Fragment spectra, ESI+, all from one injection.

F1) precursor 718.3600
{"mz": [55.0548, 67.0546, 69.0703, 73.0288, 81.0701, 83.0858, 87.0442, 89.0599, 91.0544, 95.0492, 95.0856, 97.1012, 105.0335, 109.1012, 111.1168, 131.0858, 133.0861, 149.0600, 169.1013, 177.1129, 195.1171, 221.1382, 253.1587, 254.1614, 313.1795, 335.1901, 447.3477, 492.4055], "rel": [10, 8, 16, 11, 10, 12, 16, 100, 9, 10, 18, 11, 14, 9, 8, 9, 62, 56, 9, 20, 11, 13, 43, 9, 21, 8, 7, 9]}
Fragments with one fitting formula: 169.1013 C13H13+, 133.0861 C6H13O3+, 131.0858 C10H11+, 111.1168 C8H15+, 109.1012 C8H13+, 97.1012 C7H13+, 95.0856 C7H11+, 95.0492 C6H7O+, 91.0544 C7H7+, 89.0599 C4H9O2+, 87.0442 C4H7O2+, 83.0858 C6H11+, 81.0701 C6H9+, 73.0288 C3H5O2+, 69.0703 C5H9+, 67.0546 C5H7+, 55.0548 C4H7+. Tentative formulas, best first: C41H52NO10+ 0.43. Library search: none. Observed at 3.5 min.

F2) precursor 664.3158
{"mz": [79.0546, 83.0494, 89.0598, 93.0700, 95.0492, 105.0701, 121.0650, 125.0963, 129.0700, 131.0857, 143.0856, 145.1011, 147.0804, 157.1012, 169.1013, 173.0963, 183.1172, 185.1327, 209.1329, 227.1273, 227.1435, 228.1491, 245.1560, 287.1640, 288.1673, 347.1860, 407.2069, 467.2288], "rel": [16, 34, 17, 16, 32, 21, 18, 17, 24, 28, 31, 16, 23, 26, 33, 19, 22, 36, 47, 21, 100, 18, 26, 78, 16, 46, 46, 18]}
Likely formula C30H46O15 ([M+NH4]+, ion C30H50NO15+). Observed at 3.5 min.
Peak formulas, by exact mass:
- 467.2288 C24H35O9+
- 407.2069 C22H31O7+
- 347.1860 C20H27O5+
- 287.1640 C18H23O3+
- 227.1435 C16H19O+
- 227.1273 C12H19O4+
- 209.1329 C16H17+
- 185.1327 C14H17+
- 183.1172 C14H15+
- 173.0963 C12H13O+
- 169.1013 C13H13+
- 157.1012 C12H13+
- 147.0804 C10H11O+
- 145.1011 C11H13+
- 143.0856 C11H11+
- 131.0857 C10H11+
- 129.0700 C10H9+
- 125.0963 C8H13O+
- 121.0650 C8H9O+
- 105.0701 C8H9+
- 95.0492 C6H7O+
- 93.0700 C7H9+
- 89.0598 C4H9O2+
- 83.0494 C5H7O+
- 79.0546 C6H7+

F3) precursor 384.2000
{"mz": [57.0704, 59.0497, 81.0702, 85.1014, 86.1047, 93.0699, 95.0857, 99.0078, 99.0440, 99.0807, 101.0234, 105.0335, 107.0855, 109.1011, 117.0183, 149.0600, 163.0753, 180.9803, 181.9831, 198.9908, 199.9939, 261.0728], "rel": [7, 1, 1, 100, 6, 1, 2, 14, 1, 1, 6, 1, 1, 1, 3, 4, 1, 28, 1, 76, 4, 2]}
Best ion formula, uncertain: C17H31NNaO7+. This ion alone may not settle the call. Observed at 3.5 min.
Peak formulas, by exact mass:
- 101.0234 C4H5O3+
- 99.0078 C4H3O3+
- 85.1014 C6H13+
- 57.0704 C4H9+

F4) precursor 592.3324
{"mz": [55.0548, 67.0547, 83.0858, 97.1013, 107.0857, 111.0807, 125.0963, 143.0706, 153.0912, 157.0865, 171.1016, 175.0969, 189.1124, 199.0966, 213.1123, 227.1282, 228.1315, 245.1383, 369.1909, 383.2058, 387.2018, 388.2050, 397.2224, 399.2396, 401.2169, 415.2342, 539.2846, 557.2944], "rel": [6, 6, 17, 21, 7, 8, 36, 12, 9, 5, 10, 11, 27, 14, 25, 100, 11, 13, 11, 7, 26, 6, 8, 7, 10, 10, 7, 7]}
Best ion formula, uncertain: C28H50NO12+. Observed at 3.4 min.
Peak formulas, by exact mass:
- 557.2944 C28H45O11+
- 539.2846 C28H43O10+
- 415.2342 C21H35O8+
- 401.2169 C20H33O8+
- 399.2396 C21H35O7+
- 397.2224 C21H33O7+
- 387.2018 C19H31O8+
- 383.2058 C20H31O7+
- 369.1909 C19H29O7+
- 245.1383 C12H21O5+
- 227.1282 C12H19O4+
- 213.1123 C11H17O4+
- 199.0966 C10H15O4+
- 189.1124 C9H17O4+
- 175.0969 C8H15O4+
- 171.1016 C9H15O3+
- 157.0865 C8H13O3+
- 153.0912 C9H13O2+
- 143.0706 C7H11O3+
- 125.0963 C8H13O+
- 111.0807 C7H11O+
- 107.0857 C8H11+
- 97.1013 C7H13+
- 83.0858 C6H11+
- 67.0547 C5H7+
- 55.0548 C4H7+

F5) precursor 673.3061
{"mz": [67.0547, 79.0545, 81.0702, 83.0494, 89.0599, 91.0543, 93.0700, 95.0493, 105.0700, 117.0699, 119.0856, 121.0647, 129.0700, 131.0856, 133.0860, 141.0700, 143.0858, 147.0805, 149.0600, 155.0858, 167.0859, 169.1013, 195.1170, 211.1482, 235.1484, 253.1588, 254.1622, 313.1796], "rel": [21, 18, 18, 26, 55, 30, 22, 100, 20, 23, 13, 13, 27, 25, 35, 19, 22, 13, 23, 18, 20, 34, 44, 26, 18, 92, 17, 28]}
Best ion formula, uncertain: C32H49O15+. This ion alone may not settle the call. Observed at 3.5 min.
Peak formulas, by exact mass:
- 313.1796 C20H25O3+
- 253.1588 C18H21O+
- 235.1484 C18H19+
- 211.1482 C16H19+
- 195.1170 C15H15+
- 169.1013 C13H13+
- 167.0859 C13H11+
- 155.0858 C12H11+
- 149.0600 C9H9O2+
- 147.0805 C10H11O+
- 143.0858 C11H11+
- 141.0700 C11H9+
- 133.0860 C6H13O3+
- 131.0856 C10H11+
- 129.0700 C10H9+
- 121.0647 C8H9O+
- 119.0856 C9H11+
- 117.0699 C9H9+
- 105.0700 C8H9+
- 95.0493 C6H7O+
- 93.0700 C7H9+
- 91.0543 C7H7+
- 89.0599 C4H9O2+
- 83.0494 C5H7O+
- 81.0702 C6H9+
- 79.0545 C6H7+
- 67.0547 C5H7+

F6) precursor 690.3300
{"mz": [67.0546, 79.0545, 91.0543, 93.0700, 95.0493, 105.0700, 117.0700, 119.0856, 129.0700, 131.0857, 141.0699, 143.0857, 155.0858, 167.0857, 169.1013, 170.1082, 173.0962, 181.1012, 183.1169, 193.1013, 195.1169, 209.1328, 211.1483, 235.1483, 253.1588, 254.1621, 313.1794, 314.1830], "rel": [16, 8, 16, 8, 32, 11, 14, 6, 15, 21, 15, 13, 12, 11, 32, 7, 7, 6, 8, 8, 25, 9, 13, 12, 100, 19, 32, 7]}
Likely formula C32H48O15 ([M+NH4]+, ion C32H52NO15+). Observed at 3.5 min.
Peak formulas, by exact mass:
- 313.1794 C20H25O3+
- 253.1588 C18H21O+
- 235.1483 C18H19+
- 211.1483 C16H19+
- 209.1328 C16H17+
- 195.1169 C15H15+
- 193.1013 C15H13+
- 183.1169 C14H15+
- 181.1012 C14H13+
- 173.0962 C12H13O+
- 169.1013 C13H13+
- 167.0857 C13H11+
- 155.0858 C12H11+
- 143.0857 C11H11+
- 141.0699 C11H9+
- 131.0857 C10H11+
- 129.0700 C10H9+
- 119.0856 C9H11+
- 117.0700 C9H9+
- 105.0700 C8H9+
- 95.0493 C6H7O+
- 93.0700 C7H9+
- 91.0543 C7H7+
- 79.0545 C6H7+
- 67.0546 C5H7+

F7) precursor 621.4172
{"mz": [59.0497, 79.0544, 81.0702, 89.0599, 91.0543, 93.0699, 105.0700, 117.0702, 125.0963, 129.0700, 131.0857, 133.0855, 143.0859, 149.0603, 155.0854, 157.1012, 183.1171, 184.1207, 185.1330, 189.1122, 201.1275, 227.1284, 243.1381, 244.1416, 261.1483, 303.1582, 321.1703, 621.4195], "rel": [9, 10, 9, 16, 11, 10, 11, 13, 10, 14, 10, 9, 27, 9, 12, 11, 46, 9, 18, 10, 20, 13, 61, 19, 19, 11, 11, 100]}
[M+Na]+ of C30H62O11; best candidate, uncertain: PPG (10), CC(O)COC(C)COC(C)COC(C)COC(C)COC(C)COC(C)COC(C)COC(C)COC(C)CO. This ion alone may not settle the call. Observed at 3.5 min.
Peak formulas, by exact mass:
- 621.4195 C30H62NaO11+ precursor
- 321.1703 C18H25O5+
- 261.1483 C16H21O3+
- 243.1381 C16H19O2+
- 227.1284 C12H19O4+
- 201.1275 C14H17O+
- 189.1122 C9H17O4+
- 185.1330 C14H17+
- 183.1171 C14H15+
- 157.1012 C12H13+
- 155.0854 C12H11+
- 149.0603 C9H9O2+
- 143.0859 C11H11+
- 133.0855 C6H13O3+
- 131.0857 C10H11+
- 129.0700 C10H9+
- 125.0963 C8H13O+
- 117.0702 C9H9+
- 105.0700 C8H9+
- 93.0699 C7H9+
- 91.0543 C7H7+
- 89.0599 C4H9O2+
- 81.0702 C6H9+
- 79.0544 C6H7+
- 59.0497 C3H7O+

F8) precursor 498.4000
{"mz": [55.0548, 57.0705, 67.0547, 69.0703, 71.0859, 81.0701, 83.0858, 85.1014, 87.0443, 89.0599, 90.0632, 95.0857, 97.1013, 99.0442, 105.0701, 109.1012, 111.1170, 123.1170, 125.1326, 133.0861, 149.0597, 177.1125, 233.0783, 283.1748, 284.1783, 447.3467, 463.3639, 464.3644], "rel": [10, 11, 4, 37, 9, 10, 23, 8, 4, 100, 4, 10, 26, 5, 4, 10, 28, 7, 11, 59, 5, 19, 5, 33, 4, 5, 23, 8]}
Tentatively CCCCCCCCCCCOCCOCCOCCOCCOCCOCCOCCO or a related isomer (C25H52O8, [M+NH4]+). Observed at 3.5 min.
Peak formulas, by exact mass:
- 463.3639 C25H51O7+
- 283.1748 C12H27O7+
- 177.1125 C8H17O4+
- 149.0597 C9H9O2+
- 133.0861 C6H13O3+
- 125.1326 C9H17+
- 123.1170 C9H15+
- 111.1170 C8H15+
- 109.1012 C8H13+
- 99.0442 C5H7O2+
- 97.1013 C7H13+
- 95.0857 C7H11+
- 89.0599 C4H9O2+
- 87.0443 C4H7O2+
- 85.1014 C6H13+
- 83.0858 C6H11+
- 81.0701 C6H9+
- 71.0859 C5H11+
- 69.0703 C5H9+
- 67.0547 C5H7+
- 57.0705 C4H9+
- 55.0548 C4H7+
Candidates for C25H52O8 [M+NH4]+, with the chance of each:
- CCCCCCCCCCCC(O)COCCOCCOCCOCCOCCOCCO (in silico): 0.10
- CCCCCCCCCCCOCCOCCOCCOCCOCCOCCOCCO: 0.04
- something else: 0.86

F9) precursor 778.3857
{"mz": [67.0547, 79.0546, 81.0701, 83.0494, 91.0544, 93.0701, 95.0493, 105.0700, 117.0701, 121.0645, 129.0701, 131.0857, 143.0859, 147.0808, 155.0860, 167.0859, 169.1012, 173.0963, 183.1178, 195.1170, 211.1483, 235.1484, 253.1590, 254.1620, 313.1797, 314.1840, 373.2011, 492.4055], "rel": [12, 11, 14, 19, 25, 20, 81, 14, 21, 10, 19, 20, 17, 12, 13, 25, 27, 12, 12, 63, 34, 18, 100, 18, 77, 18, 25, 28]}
Fragments with one fitting formula: 169.1012 C13H13+, 155.0860 C12H11+, 143.0859 C11H11+, 131.0857 C10H11+, 129.0701 C10H9+, 117.0701 C9H9+, 105.0700 C8H9+, 95.0493 C6H7O+, 93.0701 C7H9+, 91.0544 C7H7+, 83.0494 C5H7O+, 81.0701 C6H9+, 79.0546 C6H7+, 67.0547 C5H7+. No formula scored well. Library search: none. Observed at 3.5 min.

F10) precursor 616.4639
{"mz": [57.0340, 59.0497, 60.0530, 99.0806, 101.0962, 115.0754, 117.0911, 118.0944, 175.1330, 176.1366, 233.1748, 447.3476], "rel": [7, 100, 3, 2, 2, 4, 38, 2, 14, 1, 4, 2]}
Likely PPG (10), CC(O)COC(C)COC(C)COC(C)COC(C)COC(C)COC(C)COC(C)COC(C)COC(C)CO (C30H62O11, [M+NH4]+). Class: Organooxygen compounds. Observed at 3.5 min.
Peak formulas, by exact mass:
- 233.1748 C12H25O4+
- 175.1330 C9H19O3+
- 117.0911 C6H13O2+
- 115.0754 C6H11O2+
- 59.0497 C3H7O+
- 57.0340 C3H5O+
Candidates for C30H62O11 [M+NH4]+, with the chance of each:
- PPG (10), CC(O)COC(C)COC(C)COC(C)COC(C)COC(C)COC(C)COC(C)COC(C)COC(C)CO: 0.81
- CC(O)COC(C)COC(C)COC(C)COC(C)COCC(C)OCC(C)OCC(C)OCC(C)OCC(C)O: 0.06
- something else: 0.13

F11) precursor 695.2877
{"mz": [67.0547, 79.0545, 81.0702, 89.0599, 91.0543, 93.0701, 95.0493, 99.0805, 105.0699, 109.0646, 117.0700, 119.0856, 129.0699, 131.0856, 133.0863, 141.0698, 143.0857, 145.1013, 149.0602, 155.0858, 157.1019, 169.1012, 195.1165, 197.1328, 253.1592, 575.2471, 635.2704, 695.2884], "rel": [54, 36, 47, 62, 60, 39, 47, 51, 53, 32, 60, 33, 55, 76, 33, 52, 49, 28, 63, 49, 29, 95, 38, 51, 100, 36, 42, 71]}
Likely formula C32H48O15 ([M+Na]+, ion C32H48NaO15+). This ion alone may not settle the call. Observed at 3.5 min.
Peak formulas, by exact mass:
- 695.2884 C32H48NaO15+ precursor
- 253.1592 C18H21O+
- 197.1328 C15H17+
- 195.1165 C15H15+
- 169.1012 C13H13+
- 157.1019 C12H13+
- 155.0858 C12H11+
- 149.0602 C9H9O2+
- 145.1013 C11H13+
- 143.0857 C11H11+
- 141.0698 C11H9+
- 133.0863 C6H13O3+
- 131.0856 C10H11+
- 129.0699 C10H9+
- 119.0856 C9H11+
- 117.0700 C9H9+
- 109.0646 C7H9O+
- 105.0699 C8H9+
- 99.0805 C6H11O+
- 95.0493 C6H7O+
- 93.0701 C7H9+
- 91.0543 C7H7+
- 89.0599 C4H9O2+
- 81.0702 C6H9+
- 79.0545 C6H7+
- 67.0547 C5H7+

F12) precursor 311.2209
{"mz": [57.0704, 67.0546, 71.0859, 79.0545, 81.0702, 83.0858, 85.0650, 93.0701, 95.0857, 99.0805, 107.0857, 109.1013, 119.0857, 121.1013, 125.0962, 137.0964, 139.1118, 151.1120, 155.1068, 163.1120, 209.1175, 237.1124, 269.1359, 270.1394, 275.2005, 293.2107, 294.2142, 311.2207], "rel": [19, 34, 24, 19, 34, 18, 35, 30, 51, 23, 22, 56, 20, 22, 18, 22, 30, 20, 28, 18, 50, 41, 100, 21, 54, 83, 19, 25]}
Likely formula C18H32O5 ([M+H-H2O]+, ion C18H31O4+). A better scan would help confirm this. Observed at 3.5 min.
Peak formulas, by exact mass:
- 311.2207 C18H31O4+ precursor
- 293.2107 C18H29O3+
- 275.2005 C18H27O2+
- 209.1175 C12H17O3+
- 163.1120 C11H15O+
- 155.1068 C9H15O2+
- 151.1120 C10H15O+
- 139.1118 C9H15O+
- 137.0964 C9H13O+
- 125.0962 C8H13O+
- 121.1013 C9H13+
- 119.0857 C9H11+
- 109.1013 C8H13+
- 107.0857 C8H11+
- 99.0805 C6H11O+
- 95.0857 C7H11+
- 93.0701 C7H9+
- 85.0650 C5H9O+
- 83.0858 C6H11+
- 81.0702 C6H9+
- 79.0545 C6H7+
- 71.0859 C5H11+
- 67.0546 C5H7+
- 57.0704 C4H9+

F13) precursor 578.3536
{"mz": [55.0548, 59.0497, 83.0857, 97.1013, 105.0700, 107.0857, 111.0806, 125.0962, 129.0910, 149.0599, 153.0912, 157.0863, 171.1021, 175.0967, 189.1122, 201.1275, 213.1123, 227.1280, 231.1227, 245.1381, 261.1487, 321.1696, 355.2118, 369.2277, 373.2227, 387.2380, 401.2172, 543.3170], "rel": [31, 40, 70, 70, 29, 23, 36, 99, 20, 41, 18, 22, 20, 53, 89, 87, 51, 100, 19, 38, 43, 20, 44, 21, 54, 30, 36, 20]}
Best ion formula, uncertain: C28H52NO11+. Observed at 3.5 min.
Peak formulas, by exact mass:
- 543.3170 C28H47O10+
- 401.2172 C20H33O8+
- 387.2380 C20H35O7+
- 373.2227 C19H33O7+
- 369.2277 C20H33O6+
- 355.2118 C19H31O6+
- 261.1487 C16H21O3+
- 245.1381 C12H21O5+
- 231.1227 C11H19O5+
- 227.1280 C12H19O4+
- 213.1123 C11H17O4+
- 201.1275 C14H17O+
- 189.1122 C9H17O4+
- 175.0967 C8H15O4+
- 171.1021 C9H15O3+
- 157.0863 C8H13O3+
- 153.0912 C9H13O2+
- 149.0599 C9H9O2+
- 129.0910 C7H13O2+
- 125.0962 C8H13O+
- 111.0806 C7H11O+
- 107.0857 C8H11+
- 105.0700 C8H9+
- 97.1013 C7H13+
- 83.0857 C6H11+
- 59.0497 C3H7O+
- 55.0548 C4H7+

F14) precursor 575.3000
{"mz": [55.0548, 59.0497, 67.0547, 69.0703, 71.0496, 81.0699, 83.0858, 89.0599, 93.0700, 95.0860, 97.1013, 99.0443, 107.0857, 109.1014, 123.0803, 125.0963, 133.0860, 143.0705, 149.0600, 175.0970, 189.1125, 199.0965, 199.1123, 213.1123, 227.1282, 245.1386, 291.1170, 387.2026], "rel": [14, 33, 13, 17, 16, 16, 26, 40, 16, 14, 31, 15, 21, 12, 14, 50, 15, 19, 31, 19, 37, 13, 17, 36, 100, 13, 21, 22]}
Tentative formulas, best first: C35H43O7+ 0.69. Assuming C35H43O7+: main product ions: 291.1170 C23H15+, 245.1386 C12H21O5+, 227.1282 C12H19O4+, 213.1123 C11H17O4+, 199.1123 C14H15O+, 199.0965 C10H15O4+, 189.1125 C9H17O4+, 175.0970 C8H15O4+, 149.0600 C9H9O2+, 143.0705 C7H11O3+, 125.0963 C8H13O+, 123.0803 C8H11O+, 109.1014 C8H13+, 107.0857 C8H11+, 99.0443 C5H7O2+, 97.1013 C7H13+, 95.0860 C7H11+, 93.0700 C7H9+, 83.0858 C6H11+, 81.0699 C6H9+, 71.0496 C4H7O+, 69.0703 C5H9+, 67.0547 C5H7+, 59.0497 C3H7O+, 55.0548 C4H7+. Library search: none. Observed at 3.5 min.

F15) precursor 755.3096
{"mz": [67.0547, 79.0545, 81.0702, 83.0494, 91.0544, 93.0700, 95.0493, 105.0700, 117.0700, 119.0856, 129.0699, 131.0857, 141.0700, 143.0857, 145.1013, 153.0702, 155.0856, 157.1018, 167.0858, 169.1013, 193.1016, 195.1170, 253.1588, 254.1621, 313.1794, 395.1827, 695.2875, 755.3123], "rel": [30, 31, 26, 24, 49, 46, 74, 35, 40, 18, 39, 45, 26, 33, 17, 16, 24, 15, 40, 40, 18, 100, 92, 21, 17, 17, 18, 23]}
Best ion formula, uncertain: C34H52NaO17+. This ion alone may not settle the call. Observed at 3.5 min.
Peak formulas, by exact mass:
- 755.3123 C34H52NaO17+ precursor
- 695.2875 C32H48NaO15+
- 395.1827 C22H28NaO5+
- 313.1794 C20H25O3+
- 253.1588 C18H21O+
- 195.1170 C15H15+
- 193.1016 C15H13+
- 169.1013 C13H13+
- 167.0858 C13H11+
- 157.1018 C12H13+
- 155.0856 C12H11+
- 153.0702 C12H9+
- 145.1013 C11H13+
- 143.0857 C11H11+
- 141.0700 C11H9+
- 131.0857 C10H11+
- 129.0699 C10H9+
- 119.0856 C9H11+
- 117.0700 C9H9+
- 105.0700 C8H9+
- 95.0493 C6H7O+
- 93.0700 C7H9+
- 91.0544 C7H7+
- 83.0494 C5H7O+
- 81.0702 C6H9+
- 79.0545 C6H7+
- 67.0547 C5H7+

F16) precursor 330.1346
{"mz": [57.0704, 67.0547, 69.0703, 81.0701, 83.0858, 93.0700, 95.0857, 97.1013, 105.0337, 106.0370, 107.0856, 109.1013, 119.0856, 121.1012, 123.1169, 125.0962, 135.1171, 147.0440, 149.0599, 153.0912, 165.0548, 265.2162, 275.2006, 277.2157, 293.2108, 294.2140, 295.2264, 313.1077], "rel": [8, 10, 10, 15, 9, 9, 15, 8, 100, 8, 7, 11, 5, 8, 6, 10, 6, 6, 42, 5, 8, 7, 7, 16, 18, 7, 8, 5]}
Likely formula C18H16O5 ([M+NH4]+, ion C18H20NO5+). Observed at 3.5 min.
Peak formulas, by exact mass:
- 313.1077 C18H17O5+
- 165.0548 C9H9O3+
- 153.0912 C9H13O2+
- 149.0599 C9H9O2+
- 147.0440 C9H7O2+
- 135.1171 C10H15+
- 125.0962 C8H13O+
- 123.1169 C9H15+
- 121.1012 C9H13+
- 119.0856 C9H11+
- 109.1013 C8H13+
- 107.0856 C8H11+
- 105.0337 C7H5O+
- 97.1013 C7H13+
- 95.0857 C7H11+
- 93.0700 C7H9+
- 83.0858 C6H11+
- 81.0701 C6H9+
- 69.0703 C5H9+
- 67.0547 C5H7+
- 57.0704 C4H9+

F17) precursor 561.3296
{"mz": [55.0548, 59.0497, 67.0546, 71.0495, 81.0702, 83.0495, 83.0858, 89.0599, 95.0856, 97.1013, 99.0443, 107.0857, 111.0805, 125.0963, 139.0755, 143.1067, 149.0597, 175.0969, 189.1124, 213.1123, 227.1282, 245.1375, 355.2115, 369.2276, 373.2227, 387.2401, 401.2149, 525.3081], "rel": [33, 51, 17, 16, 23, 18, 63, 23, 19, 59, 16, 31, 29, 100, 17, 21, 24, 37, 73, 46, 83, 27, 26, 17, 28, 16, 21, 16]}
Best ion formula, uncertain: C28H49O11+. Observed at 3.5 min.
Peak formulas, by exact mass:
- 525.3081 C28H45O9+
- 373.2227 C19H33O7+
- 369.2276 C20H33O6+
- 355.2115 C19H31O6+
- 245.1375 C12H21O5+
- 227.1282 C12H19O4+
- 213.1123 C11H17O4+
- 189.1124 C9H17O4+
- 175.0969 C8H15O4+
- 149.0597 C9H9O2+
- 143.1067 C8H15O2+
- 139.0755 C8H11O2+
- 125.0963 C8H13O+
- 111.0805 C7H11O+
- 107.0857 C8H11+
- 99.0443 C5H7O2+
- 97.1013 C7H13+
- 95.0856 C7H11+
- 89.0599 C4H9O2+
- 83.0858 C6H11+
- 83.0495 C5H7O+
- 81.0702 C6H9+
- 71.0495 C4H7O+
- 67.0546 C5H7+
- 59.0497 C3H7O+
- 55.0548 C4H7+

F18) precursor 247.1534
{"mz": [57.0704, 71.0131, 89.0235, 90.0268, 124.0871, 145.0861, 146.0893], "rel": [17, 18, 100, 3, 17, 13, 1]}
[M+H]+ of C12H22O5; best candidate, uncertain: dibutyl (s)-malate, CCCCOC(=O)CC(O)C(=O)OCCCC. Class: Hydroxy acids and derivatives. Observed at 3.5 min.
Peak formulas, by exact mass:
- 145.0861 C7H13O3+
- 89.0235 C3H5O3+
- 71.0131 C3H3O2+
- 57.0704 C4H9+
Candidates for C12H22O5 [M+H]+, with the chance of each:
- dibutyl (s)-malate, CCCCOC(=O)CC(O)C(=O)OCCCC: 0.67
- something else: 0.33

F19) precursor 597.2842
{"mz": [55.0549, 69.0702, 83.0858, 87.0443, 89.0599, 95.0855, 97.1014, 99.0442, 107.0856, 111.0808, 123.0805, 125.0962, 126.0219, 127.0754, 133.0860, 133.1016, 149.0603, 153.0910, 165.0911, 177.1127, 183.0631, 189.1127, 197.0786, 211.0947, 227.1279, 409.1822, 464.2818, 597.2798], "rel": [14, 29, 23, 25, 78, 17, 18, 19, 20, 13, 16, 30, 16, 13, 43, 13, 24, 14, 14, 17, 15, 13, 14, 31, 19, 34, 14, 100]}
Fragments with one fitting formula: 133.1016 C10H13+, 133.0860 C6H13O3+, 127.0754 C7H11O2+, 125.0962 C8H13O+, 123.0805 C8H11O+, 111.0808 C7H11O+, 107.0856 C8H11+, 99.0442 C5H7O2+, 97.1014 C7H13+, 95.0855 C7H11+, 89.0599 C4H9O2+, 87.0443 C4H7O2+, 83.0858 C6H11+, 69.0702 C5H9+, 55.0549 C4H7+. No formula scored well. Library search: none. Observed at 3.4 min.

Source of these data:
Organism: Homo sapiens
MS platform: Q Exactive
Material: feces
Time: day 6
Extract: ethanol-water (9:1)
Method: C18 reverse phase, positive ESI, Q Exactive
